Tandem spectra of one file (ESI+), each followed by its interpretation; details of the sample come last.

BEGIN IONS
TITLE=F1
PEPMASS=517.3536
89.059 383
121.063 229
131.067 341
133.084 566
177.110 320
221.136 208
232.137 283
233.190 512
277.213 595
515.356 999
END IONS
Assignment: Tentative composition C31H49O6+. This scan alone may not settle the call. Much of the strong signal is not assigned to this ion. RT 12.3 min.

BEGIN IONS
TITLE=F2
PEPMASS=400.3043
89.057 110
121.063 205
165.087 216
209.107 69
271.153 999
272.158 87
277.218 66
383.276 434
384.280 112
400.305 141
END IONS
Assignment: Tentatively Triton X-45(n=4), CC(C)(C)CC(C)(C)c1ccc(OCCOCCOCCOCCO)cc1 (C22H38O5, [M+NH4]+). This scan alone may not settle the call. (p = 0.65). RT 12.3 min.
Candidates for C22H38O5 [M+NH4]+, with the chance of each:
- Triton X-45(n=4), CC(C)(C)CC(C)(C)c1ccc(OCCOCCOCCOCCO)cc1 (0.65)
- none of these (0.35)
Annotated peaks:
- m/z 121.063 C8H9O+
- m/z 271.153 C14H23O5+ (C8H19N lost)
- m/z 383.276 C22H39O5+ (NH3 lost)
- m/z 400.305 C22H42NO5+ (precursor)

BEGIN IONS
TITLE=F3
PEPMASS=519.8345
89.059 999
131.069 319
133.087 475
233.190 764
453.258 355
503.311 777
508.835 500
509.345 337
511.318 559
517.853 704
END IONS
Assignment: Small ions: 89.059 C4H9O2+. Often a marker: 89.059 (polyethylene glycol unit); isomers are possible. Formula: undetermined. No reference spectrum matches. RT 12.4 min.

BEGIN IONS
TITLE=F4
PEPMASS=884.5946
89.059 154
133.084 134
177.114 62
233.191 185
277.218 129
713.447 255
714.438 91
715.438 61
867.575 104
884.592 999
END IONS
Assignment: Small ions: 89.059 C4H9O2+. Often a marker: 89.059 (polyethylene glycol unit); isomers are possible. Formula: undetermined. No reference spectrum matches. RT 12.5 min.

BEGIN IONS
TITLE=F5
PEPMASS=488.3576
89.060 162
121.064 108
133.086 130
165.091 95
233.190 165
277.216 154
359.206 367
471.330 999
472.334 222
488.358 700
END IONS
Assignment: [M+NH4]+ of C26H46O7, probably CC(C)(C)CC(C)(C)c1ccc(OCCOCCOCCOCCOCCOCCO)cc1. Class: Benzene and substituted derivatives. (p = 0.76). RT 12.2 min.
Candidates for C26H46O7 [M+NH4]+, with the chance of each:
- CC(C)(C)CC(C)(C)c1ccc(OCCOCCOCCOCCOCCOCCO)cc1 (0.76)
- none of these (0.24)
Annotated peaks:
- m/z 121.064 C8H9O+
- m/z 165.091 C10H13O2+
- m/z 233.190 C16H25O+ from *CCOc1ccc(C(C)(C)CC(C)(C)C)cc1
- m/z 359.206 C18H31O7+ from *c1ccc(OCCOCCOCCOCCOCCOCCO)cc1
- m/z 471.330 C26H47O7+ (NH3 lost)
- m/z 488.358 C26H50NO7+ (precursor)

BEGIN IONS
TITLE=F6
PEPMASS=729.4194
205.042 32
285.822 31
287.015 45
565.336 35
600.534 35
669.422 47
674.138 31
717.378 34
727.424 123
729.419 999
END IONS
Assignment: Tentative composition C36H66KO12+. Another ion of the same compound would help confirm this. RT 12.2 min.

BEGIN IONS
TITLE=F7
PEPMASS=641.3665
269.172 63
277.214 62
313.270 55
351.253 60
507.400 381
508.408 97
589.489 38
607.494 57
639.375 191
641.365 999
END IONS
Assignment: Tentatively Igepal CA, CC(C)(C)CC(C)(C)c1ccc(OCCOCCOCCOCCOCCOCCOCCOCCOCCO)cc1 (C32H58O10, [M+K]+). Class: Benzene and substituted derivatives. Another ion of the same compound would help confirm this. (p = 0.54). RT 12.3 min.
Annotated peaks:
- m/z 269.172 C15H25O4+
- m/z 277.214 C18H29O2+
- m/z 313.270 C19H37O3+
- m/z 351.253 C21H35O4+
- m/z 507.400 C31H55O5+ (CH3KO5 lost)
- m/z 641.365 C32H58KO10+ (precursor)

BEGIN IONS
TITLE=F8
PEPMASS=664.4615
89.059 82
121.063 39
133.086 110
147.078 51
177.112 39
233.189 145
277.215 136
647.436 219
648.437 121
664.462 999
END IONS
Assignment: Tentatively Oxtoxynol-10, CC(C)(C)CC(C)(C)c1ccc(OCCOCCOCCOCCOCCOCCOCCOCCOCCOCCO)cc1 (C34H62O11, [M+NH4]+). (p = 0.59). RT 12.5 min.
Candidates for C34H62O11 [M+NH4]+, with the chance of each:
- Oxtoxynol-10, CC(C)(C)CC(C)(C)c1ccc(OCCOCCOCCOCCOCCOCCOCCOCCOCCOCCO)cc1 (0.59)
- CCCCCCCCc1ccc(OCCOCCOCCOCCOCCOCCOCCOCCOCCOCCO)cc1 (0.10)
- CCCCCC(C)(C)c1ccc(OCCOCCOCCOCCOCCOCCOCCOCCOCCOCCO)cc1 (0.04)
- none of these (0.27)
Annotated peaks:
- m/z 89.059 C4H9O2+
- m/z 133.086 C6H13O3+
- m/z 177.112 C8H17O4+
- m/z 233.189 C16H25O+
- m/z 277.215 C18H29O2+
- m/z 647.436 C34H63O11+ (NH3 lost)

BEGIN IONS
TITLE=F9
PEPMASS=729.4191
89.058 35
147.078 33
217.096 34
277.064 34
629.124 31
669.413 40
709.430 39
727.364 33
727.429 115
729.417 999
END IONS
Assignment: Tentative composition C36H66KO12+. Another ion of the same compound would help confirm this. RT 12.4 min.

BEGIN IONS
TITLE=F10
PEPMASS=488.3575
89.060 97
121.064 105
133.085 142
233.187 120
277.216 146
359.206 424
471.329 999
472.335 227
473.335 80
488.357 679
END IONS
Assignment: [M+NH4]+ of C26H46O7, probably CC(C)(C)CC(C)(C)c1ccc(OCCOCCOCCOCCOCCOCCO)cc1. (p = 0.77). RT 12.2 min.
Candidates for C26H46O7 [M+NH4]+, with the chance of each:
- CC(C)(C)CC(C)(C)c1ccc(OCCOCCOCCOCCOCCOCCO)cc1 (0.77)
- none of these (0.23)
Annotated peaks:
- m/z 121.064 C8H9O+
- m/z 233.187 C16H25O+ from *CCOc1ccc(C(C)(C)CC(C)(C)C)cc1
- m/z 359.206 C18H31O7+ from *c1ccc(OCCOCCOCCOCCOCCOCCO)cc1
- m/z 471.329 C26H47O7+ (NH3 lost)
- m/z 488.357 C26H50NO7+ (precursor)

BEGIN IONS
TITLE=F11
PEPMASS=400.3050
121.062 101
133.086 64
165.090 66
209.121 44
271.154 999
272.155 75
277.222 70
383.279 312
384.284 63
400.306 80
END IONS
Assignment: Tentatively Triton X-45(n=4), CC(C)(C)CC(C)(C)c1ccc(OCCOCCOCCOCCO)cc1 (C22H38O5, [M+NH4]+). (p = 0.67). RT 12.3 min.
Candidates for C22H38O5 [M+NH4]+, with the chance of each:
- Triton X-45(n=4), CC(C)(C)CC(C)(C)c1ccc(OCCOCCOCCOCCO)cc1 (0.67)
- CCCCCC(C)(C)c1ccc(OCCOCCOCCOCCO)cc1 (0.03)
- none of these (0.30)
Annotated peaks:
- m/z 165.090 C10H13O2+
- m/z 271.154 C14H23O5+ (C8H19N lost)
- m/z 383.279 C22H39O5+ (NH3 lost)
- m/z 400.306 C22H42NO5+ (precursor)

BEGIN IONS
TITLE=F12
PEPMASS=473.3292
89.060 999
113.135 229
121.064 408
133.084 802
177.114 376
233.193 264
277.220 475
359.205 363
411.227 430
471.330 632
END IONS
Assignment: Tentative composition C29H45O5+. This scan alone may not settle the call. Much of the strong signal is not assigned to this ion. RT 12.2 min.

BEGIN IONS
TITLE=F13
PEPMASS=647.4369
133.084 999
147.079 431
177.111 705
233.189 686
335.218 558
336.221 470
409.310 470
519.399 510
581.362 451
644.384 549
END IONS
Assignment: Tentative composition C34H63O11+. This scan alone may not settle the call. RT 12.4 min.

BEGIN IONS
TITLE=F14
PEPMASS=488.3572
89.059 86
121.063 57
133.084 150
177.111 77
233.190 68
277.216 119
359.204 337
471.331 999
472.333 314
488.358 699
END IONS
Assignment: [M+NH4]+ of C26H46O7, probably CC(C)(C)CC(C)(C)c1ccc(OCCOCCOCCOCCOCCOCCO)cc1. (p = 0.76). RT 12.2 min.
Candidates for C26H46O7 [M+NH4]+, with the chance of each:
- CC(C)(C)CC(C)(C)c1ccc(OCCOCCOCCOCCOCCOCCO)cc1 (0.76)
- none of these (0.24)
Annotated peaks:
- m/z 121.063 C8H9O+
- m/z 233.190 C16H25O+ from *CCOc1ccc(C(C)(C)CC(C)(C)C)cc1
- m/z 359.204 C18H31O7+ from *c1ccc(OCCOCCOCCOCCOCCOCCO)cc1
- m/z 471.331 C26H47O7+ (NH3 lost)
- m/z 488.358 C26H50NO7+ (precursor)

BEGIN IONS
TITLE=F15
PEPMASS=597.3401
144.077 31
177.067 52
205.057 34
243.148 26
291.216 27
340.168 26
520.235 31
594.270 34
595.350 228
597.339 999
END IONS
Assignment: Tentative composition C30H54KO9+. Another ion of the same compound would help confirm this. RT 12.2 min.

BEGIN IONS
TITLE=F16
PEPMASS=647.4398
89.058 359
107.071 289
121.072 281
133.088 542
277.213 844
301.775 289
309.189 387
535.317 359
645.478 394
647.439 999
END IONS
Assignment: Tentative composition C34H63O11+. This scan alone may not settle the call. RT 12.4 min.

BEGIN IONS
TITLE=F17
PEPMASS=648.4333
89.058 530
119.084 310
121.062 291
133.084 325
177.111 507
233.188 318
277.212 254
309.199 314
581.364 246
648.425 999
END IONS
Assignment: Tentative composition C34H63O11+. What was isolated is the M+1 isotope of that ion. (p = 0.66). RT 12.5 min.

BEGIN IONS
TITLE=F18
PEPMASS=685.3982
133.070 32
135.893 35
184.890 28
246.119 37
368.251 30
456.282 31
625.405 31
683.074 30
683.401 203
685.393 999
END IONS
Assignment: Tentative composition C34H62KO11+. Another ion of the same compound would help confirm this. RT 12.4 min.

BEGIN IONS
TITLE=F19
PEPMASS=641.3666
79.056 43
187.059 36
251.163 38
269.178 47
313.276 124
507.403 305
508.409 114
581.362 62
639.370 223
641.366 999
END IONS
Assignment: Tentatively Igepal CA, CC(C)(C)CC(C)(C)c1ccc(OCCOCCOCCOCCOCCOCCOCCOCCOCCO)cc1 (C32H58O10, [M+K]+). Class: Benzene and substituted derivatives. Another ion of the same compound would help confirm this. (p = 0.63). RT 12.4 min.
Annotated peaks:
- m/z 187.059 C8H11O5+
- m/z 251.163 C15H23O3+
- m/z 507.403 C31H55O5+ (CH3KO5 lost)
- m/z 641.366 C32H58KO10+ (precursor)

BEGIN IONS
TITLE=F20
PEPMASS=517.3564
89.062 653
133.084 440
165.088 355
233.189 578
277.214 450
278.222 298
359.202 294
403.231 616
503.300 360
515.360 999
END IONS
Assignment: Tentative composition C31H49O6+. This scan alone may not settle the call. Much of the strong signal is not assigned to this ion. RT 12.4 min.

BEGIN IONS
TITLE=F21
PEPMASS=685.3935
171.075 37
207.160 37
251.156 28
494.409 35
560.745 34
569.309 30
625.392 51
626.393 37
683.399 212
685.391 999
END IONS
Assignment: Tentative composition C34H62KO11+. Another ion of the same compound would help confirm this. RT 12.4 min.

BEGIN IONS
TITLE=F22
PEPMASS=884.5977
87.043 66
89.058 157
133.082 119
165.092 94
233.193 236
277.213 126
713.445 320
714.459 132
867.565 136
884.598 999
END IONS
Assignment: Precursor loses NH3 to 867.565. Small ions: 89.058 C4H9O2+, 87.043 C4H7O2+. Often a marker: 89.058 (polyethylene glycol unit); isomers are possible. Formula: undetermined. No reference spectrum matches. RT 12.4 min.

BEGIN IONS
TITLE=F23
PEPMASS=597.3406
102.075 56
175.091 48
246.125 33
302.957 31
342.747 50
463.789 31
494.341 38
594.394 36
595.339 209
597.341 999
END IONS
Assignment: Composition C30H54KO9+; not identified further. Another ion of the same compound would help confirm this. RT 12.2 min.

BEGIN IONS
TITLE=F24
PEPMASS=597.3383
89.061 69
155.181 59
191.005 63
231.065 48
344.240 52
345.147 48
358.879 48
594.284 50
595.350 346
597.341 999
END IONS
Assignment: Composition C30H54KO9+; not identified further. Another ion of the same compound would help confirm this. RT 12.2 min.

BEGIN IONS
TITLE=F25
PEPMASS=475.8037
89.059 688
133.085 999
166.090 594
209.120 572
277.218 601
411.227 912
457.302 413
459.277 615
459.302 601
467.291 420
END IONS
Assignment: Small ions: 89.059 C4H9O2+. Often a marker: 89.059 (polyethylene glycol unit); isomers are possible. Formula: undetermined. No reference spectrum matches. RT 12.3 min.

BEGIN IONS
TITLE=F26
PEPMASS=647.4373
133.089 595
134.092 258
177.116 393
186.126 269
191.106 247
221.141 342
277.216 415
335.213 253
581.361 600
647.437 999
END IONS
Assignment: Tentative composition C34H63O11+. This scan alone may not settle the call. RT 12.4 min.

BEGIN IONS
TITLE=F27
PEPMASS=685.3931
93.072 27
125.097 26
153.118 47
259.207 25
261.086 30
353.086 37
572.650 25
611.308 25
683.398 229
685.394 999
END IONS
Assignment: Tentative composition C34H62KO11+. Another ion of the same compound would help confirm this. RT 12.5 min.

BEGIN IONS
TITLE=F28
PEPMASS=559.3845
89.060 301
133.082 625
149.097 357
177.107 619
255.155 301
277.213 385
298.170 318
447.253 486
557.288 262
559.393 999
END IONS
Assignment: Small ions: 89.060 C4H9O2+. Often a marker: 89.060 (polyethylene glycol unit); isomers are possible. Formula: undetermined. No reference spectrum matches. RT 12.3 min.

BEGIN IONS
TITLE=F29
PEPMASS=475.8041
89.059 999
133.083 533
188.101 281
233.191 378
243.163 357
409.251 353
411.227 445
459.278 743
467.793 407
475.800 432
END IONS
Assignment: Small ions: 89.059 C4H9O2+. Often a marker: 89.059 (polyethylene glycol unit); isomers are possible. Formula: undetermined. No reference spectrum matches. RT 12.3 min.

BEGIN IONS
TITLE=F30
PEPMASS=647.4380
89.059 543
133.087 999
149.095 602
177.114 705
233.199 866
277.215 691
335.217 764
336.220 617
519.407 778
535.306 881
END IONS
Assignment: Tentative composition C34H63O11+. This scan alone may not settle the call. RT 12.4 min.

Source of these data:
Sample origin: Citrus sinensis
Acquired on: maXis 4G
This injection: material: leaf; extract: ethanol (100%)
Title: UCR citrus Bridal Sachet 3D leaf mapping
